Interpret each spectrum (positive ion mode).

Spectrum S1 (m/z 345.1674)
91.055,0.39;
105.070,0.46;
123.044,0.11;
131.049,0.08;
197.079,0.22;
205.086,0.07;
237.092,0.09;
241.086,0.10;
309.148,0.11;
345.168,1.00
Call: Losses from the precursor: 2 H2O to 309.148. Low-mass fragments fit 123.044 C7H7O2+, 105.070 C8H9+, 91.055 C7H7+. Commonly read as 91.055 (benzyl or tropylium), though other structures fit. Tentative formulas, best first: C18H26NaO5+ (score 0.11, explains 90%). RT = 180 s

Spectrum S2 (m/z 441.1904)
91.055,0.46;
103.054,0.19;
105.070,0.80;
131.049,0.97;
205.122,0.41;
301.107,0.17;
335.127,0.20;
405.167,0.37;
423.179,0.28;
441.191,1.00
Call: Likely formula C25H28O7 ([M+H]+, ion C25H29O7+). Estimated probability 0.83. RT = 179 s.
Peak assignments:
  91.055 C7H7+
  103.054 C8H7+
  105.070 C8H9+
  131.049 C9H7O+
  205.122 C13H17O2+
  301.107 C17H17O5+
  441.191 C25H29O7+ precursor

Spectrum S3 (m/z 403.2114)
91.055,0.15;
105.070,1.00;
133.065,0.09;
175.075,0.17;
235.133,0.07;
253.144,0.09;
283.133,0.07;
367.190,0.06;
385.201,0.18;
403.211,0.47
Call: Likely formula C23H30O6 ([M+H]+, ion C23H31O6+). Estimated probability 0.72. RT = 178 s.
Peak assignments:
  91.055 C7H7+
  105.070 C8H9+
  133.065 C9H9O+
  175.075 C11H11O2+
  235.133 C14H19O3+
  253.144 C14H21O4+
  385.201 C23H29O5+ loss of H2O
  403.211 C23H31O6+ precursor

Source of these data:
Organism or sample type: Secamone ligustrifolia
Mass spectrometer: Q Exactive
Run details: method: Q Exactive, reverse phase C18, ESI positive; extract: ethyl acetate (100%); material: leaves
Dataset: sdiv ecometabolomics toydataset
